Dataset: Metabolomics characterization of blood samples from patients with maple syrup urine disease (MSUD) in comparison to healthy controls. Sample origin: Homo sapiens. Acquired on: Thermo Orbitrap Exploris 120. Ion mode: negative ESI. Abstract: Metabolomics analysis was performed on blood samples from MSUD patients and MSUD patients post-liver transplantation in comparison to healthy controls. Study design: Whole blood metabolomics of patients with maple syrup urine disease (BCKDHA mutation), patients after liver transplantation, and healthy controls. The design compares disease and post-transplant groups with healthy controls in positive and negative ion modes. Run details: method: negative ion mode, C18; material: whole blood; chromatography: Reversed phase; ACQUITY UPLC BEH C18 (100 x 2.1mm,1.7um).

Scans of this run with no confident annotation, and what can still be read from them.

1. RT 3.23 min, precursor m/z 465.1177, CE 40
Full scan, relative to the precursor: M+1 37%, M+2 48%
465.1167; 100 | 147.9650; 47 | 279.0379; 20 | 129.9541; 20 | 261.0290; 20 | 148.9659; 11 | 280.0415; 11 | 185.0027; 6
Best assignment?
Ranked ion formulas (unconfirmed): C21H26ClN4O2S2- (score 0.09, explains 89%).

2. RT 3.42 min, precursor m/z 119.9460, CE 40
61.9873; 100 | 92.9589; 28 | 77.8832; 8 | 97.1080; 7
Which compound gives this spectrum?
Likely inorganic or metal-containing ion.

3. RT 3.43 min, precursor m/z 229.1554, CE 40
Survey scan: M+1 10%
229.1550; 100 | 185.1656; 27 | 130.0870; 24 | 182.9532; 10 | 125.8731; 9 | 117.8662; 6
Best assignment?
Ion C11H21N2O3-, likely [M-H]- of C11H22N2O3; structure open. The call may need more than this one scan.
Peaks:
  130.0870 C6H12NO2- (loss of C5H9NO)
  185.1656 C10H21N2O- (loss of CO2)
  229.1550 precursor
Possible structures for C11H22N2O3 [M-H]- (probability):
  Valylleucine, CC(C)CC(NC(=O)C(N)C(C)C)C(=O)O, p=16%
  ValylIsoleucine, CCC(C)C(NC(=O)C(N)C(C)C)C(=O)O, p=10%
  2-(5-aminopentanoylamino)-4-methylpentanoic acid, CC(C)CC(NC(=O)CCCCN)C(=O)O, p=3%
  not listed, p=71%

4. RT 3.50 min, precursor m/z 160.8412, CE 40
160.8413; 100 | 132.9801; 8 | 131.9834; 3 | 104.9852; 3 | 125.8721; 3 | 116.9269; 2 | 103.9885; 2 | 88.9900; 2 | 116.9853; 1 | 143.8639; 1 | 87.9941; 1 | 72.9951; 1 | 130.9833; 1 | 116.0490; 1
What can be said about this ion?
Likely inorganic or metal-containing ion.

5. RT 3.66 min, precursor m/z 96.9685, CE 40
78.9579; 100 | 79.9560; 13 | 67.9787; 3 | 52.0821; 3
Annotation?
Likely inorganic or metal-containing ion. The spectrum may be mixed.

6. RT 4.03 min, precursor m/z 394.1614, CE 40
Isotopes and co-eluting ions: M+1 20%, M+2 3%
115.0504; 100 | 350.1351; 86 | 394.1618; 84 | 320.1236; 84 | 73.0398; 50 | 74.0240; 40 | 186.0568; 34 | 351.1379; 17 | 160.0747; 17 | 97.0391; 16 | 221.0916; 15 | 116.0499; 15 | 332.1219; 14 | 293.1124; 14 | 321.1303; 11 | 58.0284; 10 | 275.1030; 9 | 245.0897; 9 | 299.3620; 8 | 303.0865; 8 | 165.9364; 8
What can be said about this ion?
No confident match or formula.

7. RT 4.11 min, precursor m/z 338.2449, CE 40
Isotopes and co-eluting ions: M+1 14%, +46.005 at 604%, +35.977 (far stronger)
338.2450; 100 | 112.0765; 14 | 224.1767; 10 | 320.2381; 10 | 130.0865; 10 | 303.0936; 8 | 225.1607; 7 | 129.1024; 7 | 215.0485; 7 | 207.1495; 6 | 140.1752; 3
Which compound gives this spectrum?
Unassigned.

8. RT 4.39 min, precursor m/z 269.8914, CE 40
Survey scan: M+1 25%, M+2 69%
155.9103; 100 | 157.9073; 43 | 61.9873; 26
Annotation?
Likely inorganic or metal-containing ion.

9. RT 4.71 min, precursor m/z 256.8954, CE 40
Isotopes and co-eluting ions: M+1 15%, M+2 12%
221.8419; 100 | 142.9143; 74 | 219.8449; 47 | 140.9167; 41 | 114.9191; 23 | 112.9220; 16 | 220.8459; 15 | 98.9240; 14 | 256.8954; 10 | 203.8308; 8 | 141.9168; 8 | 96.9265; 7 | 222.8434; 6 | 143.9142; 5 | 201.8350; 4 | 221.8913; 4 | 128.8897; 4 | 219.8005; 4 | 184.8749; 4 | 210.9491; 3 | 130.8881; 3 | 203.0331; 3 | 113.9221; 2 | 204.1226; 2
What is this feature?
Likely inorganic or metal-containing ion.

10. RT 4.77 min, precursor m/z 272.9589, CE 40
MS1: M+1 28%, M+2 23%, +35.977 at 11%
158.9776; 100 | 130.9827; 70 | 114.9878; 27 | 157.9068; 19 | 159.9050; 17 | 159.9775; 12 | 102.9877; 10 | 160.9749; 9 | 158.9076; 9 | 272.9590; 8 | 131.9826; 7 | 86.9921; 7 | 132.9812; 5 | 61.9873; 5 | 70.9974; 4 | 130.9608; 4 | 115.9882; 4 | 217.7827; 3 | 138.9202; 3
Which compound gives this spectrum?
Likely inorganic or metal-containing ion.

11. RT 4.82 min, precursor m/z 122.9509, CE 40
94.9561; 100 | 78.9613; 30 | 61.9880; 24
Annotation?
Likely inorganic or metal-containing ion.

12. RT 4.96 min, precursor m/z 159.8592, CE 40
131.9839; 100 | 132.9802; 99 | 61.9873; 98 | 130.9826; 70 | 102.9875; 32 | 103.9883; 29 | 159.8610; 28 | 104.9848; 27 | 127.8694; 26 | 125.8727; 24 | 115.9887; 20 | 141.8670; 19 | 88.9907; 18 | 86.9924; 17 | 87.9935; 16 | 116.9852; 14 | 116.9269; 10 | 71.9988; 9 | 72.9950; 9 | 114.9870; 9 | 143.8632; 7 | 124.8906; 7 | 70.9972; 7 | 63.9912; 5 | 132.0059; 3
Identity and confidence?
Likely inorganic or metal-containing ion. The spectrum may be mixed.

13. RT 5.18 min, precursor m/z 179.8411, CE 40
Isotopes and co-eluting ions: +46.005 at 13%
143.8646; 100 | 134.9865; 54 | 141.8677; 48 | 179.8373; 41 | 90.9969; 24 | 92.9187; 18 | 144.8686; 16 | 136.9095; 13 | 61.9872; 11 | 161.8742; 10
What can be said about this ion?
Likely inorganic or metal-containing ion.

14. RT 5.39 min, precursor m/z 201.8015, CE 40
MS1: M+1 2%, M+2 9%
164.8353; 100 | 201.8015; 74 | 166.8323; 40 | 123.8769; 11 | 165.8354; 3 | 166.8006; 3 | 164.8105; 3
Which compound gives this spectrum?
Likely inorganic or metal-containing ion.

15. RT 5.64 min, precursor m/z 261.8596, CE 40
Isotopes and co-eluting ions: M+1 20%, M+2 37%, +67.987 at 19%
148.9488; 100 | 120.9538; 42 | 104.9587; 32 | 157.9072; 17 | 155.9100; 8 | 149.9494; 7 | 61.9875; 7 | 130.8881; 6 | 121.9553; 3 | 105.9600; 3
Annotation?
Likely inorganic or metal-containing ion.
